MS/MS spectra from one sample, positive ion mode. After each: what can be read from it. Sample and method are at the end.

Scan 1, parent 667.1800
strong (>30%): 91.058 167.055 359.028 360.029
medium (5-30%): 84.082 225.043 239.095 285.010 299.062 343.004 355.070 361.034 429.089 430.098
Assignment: Reads as siloxane background ion. Estimated probability 0.95. RT = 3.2 min

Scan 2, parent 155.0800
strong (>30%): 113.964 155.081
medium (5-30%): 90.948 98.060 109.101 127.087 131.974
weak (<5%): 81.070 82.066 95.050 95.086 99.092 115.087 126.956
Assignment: Low-mass fragments fit 115.087 C5H11N2O+, 99.092 C5H11N2+, 98.060 C5H8NO+, 95.050 C6H7O+. Formula: undetermined. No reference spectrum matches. RT = 2.9 min

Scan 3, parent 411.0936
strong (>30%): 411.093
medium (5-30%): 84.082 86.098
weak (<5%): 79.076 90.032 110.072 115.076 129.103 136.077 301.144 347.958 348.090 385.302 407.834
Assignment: Low-mass fragments fit 129.103 C6H13N2O+, 115.076 C6H11O2+. Formula: undetermined. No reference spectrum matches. RT = 2.9 min

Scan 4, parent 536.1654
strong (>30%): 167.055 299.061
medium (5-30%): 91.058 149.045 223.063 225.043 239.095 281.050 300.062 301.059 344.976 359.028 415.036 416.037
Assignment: Reads as siloxane background ion. Estimated probability 0.95. RT = 3.8 min

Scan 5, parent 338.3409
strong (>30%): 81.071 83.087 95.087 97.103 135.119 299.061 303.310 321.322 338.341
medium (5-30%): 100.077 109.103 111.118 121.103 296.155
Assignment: Composition C22H44NO+; not identified further. RT = 3.9 min

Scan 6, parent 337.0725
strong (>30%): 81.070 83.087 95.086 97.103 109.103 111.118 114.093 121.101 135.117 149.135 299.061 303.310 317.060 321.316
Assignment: Low-mass fragments fit 135.117 C10H15+, 121.101 C9H13+, 95.086 C7H11+, 81.070 C6H9+. Formula: undetermined. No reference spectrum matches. RT = 2.9 min

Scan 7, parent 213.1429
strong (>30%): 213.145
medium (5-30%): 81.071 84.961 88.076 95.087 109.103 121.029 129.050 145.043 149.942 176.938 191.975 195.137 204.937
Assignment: Formula: undetermined. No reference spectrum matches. RT = 3.0 min

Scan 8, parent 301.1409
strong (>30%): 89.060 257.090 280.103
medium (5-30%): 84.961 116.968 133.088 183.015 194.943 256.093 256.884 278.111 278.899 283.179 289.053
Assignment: Low-mass fragments fit 89.060 C4H9O2+. Formula: undetermined. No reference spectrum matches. RT = 3.1 min

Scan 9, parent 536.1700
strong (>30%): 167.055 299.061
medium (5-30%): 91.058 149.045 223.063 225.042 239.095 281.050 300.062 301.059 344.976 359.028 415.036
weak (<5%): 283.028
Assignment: Reads as siloxane background ion. Estimated probability 0.95. RT = 2.8 min

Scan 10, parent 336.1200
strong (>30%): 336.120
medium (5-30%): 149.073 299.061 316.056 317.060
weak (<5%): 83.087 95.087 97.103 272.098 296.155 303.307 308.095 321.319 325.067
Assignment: Low-mass fragments fit 83.087 C6H11+. Formula: undetermined. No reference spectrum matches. RT = 4.0 min

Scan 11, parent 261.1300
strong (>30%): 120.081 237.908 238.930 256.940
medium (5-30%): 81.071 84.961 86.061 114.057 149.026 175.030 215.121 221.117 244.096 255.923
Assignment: Low-mass fragments fit 81.071 C6H9+. Formula: undetermined. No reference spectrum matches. RT = 2.7 min

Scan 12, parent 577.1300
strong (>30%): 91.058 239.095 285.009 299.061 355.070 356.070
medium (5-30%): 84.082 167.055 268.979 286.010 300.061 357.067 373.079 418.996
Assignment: Reads as siloxane background ion. Estimated probability 0.95. RT = 2.7 min

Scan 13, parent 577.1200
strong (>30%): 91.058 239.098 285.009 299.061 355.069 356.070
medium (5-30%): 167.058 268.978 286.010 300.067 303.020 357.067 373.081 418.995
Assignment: Reads as siloxane background ion. Estimated probability 0.95. RT = 3.1 min

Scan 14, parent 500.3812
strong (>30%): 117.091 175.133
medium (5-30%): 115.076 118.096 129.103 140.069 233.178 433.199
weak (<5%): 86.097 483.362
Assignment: Likely PPG (8), CC(O)COC(C)COC(C)COC(C)COC(C)COC(C)COC(C)COC(C)CO (C24H50O9, [M+NH4]+). Estimated probability 0.75. RT = 3.9 min.
Assigned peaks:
- m/z 233.178 C15H23NO+•
- m/z 175.133 C9H19O3+
- m/z 117.091 C6H13O2+
- m/z 115.076 C6H11O2+
Chance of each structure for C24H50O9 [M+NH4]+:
- PPG (8), CC(O)COC(C)COC(C)COC(C)COC(C)COC(C)COC(C)COC(C)CO 0.75
- OCCCOCCCOCCCOCCCOCCCOCCCOCCCOCCCO 0.05
- CC(O)COC(C)COC(C)COC(C)COCC(C)OCC(C)OCC(C)OCC(C)O 0.04
- not listed 0.16

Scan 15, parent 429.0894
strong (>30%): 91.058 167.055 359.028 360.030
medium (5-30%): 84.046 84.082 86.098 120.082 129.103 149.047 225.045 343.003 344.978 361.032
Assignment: Reads as siloxane background ion. Estimated probability 0.95. RT = 2.6 min

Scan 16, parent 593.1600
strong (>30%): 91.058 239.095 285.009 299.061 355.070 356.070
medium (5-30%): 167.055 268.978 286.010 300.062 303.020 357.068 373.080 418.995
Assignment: Reads as siloxane background ion. Estimated probability 0.95. RT = 3.6 min

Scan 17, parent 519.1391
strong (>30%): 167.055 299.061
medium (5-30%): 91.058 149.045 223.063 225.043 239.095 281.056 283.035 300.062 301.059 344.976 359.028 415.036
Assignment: Reads as siloxane background ion. Estimated probability 0.95. RT = 3.5 min

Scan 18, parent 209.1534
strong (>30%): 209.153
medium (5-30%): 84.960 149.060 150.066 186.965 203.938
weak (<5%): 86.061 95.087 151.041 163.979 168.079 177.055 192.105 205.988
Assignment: Formula: undetermined. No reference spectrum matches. RT = 3.4 min

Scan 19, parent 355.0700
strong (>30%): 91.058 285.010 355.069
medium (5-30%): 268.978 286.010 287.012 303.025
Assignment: Reads as siloxane background ion. Estimated probability 0.95. RT = 2.9 min

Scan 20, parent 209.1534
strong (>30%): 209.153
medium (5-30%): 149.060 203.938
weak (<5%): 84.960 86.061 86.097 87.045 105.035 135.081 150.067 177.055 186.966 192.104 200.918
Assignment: Low-mass fragments fit 87.045 C4H7O2+, 86.097 C5H12N+. Formula: undetermined. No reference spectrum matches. RT = 2.8 min

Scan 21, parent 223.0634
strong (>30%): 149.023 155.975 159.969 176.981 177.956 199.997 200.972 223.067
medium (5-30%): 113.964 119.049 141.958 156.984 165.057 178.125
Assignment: Formula: undetermined. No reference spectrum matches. RT = 3.1 min

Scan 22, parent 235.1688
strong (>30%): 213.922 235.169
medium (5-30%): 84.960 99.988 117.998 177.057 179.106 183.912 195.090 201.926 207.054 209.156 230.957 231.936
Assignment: Composition C15H23O2+; not identified further. A better scan would help confirm this. RT = 3.9 min

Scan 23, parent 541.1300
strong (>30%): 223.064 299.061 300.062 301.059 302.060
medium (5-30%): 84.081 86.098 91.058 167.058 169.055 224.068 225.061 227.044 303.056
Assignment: Low-mass fragments fit 84.081 C5H10N+. Formula: undetermined. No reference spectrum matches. RT = 2.9 min

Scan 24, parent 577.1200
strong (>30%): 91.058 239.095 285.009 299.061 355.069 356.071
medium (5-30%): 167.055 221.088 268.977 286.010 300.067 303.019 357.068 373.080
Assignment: Reads as siloxane background ion. Estimated probability 0.95. RT = 3.8 min

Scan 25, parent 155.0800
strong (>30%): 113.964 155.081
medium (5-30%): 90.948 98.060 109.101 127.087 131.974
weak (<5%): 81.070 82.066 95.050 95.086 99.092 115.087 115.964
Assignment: Low-mass fragments fit 115.087 C5H11N2O+, 99.092 C5H11N2+, 98.060 C5H8NO+, 95.050 C6H7O+. Formula: undetermined. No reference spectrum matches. RT = 3.3 min

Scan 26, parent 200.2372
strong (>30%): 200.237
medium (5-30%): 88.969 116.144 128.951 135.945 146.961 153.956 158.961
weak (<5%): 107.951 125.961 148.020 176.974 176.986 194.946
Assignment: Reads as inorganic or metal-containing ion. Estimated probability 0.80. RT = 3.2 min

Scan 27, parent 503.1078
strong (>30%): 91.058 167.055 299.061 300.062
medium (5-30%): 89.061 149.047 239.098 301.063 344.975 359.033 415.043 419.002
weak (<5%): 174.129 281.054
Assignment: Reads as siloxane background ion. Estimated probability 0.95. RT = 4.0 min

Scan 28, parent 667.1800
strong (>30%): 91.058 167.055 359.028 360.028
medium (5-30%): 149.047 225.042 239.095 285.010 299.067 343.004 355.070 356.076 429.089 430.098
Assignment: Reads as siloxane background ion. Estimated probability 0.95. RT = 3.9 min

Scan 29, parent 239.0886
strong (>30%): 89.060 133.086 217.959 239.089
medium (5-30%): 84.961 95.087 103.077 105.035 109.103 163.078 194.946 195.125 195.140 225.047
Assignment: Tentative composition C10H16NaO5+. This spectrum alone may not be enough to confirm it. Estimated probability 0.67. RT = 3.6 min.
Assigned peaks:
- m/z 239.089 precursor
- m/z 133.086 C6H13O3+
- m/z 89.060 C4H9O2+

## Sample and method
Mass spectrometer: Q Exactive
Study design: Soil collected beneath the left hip of two human corpses in a forensic decomposition study was sampled at multiple time points after placement. The design follows soil metabolite changes over days of decomposition, including before and after rupture.
Run type: blank
Title: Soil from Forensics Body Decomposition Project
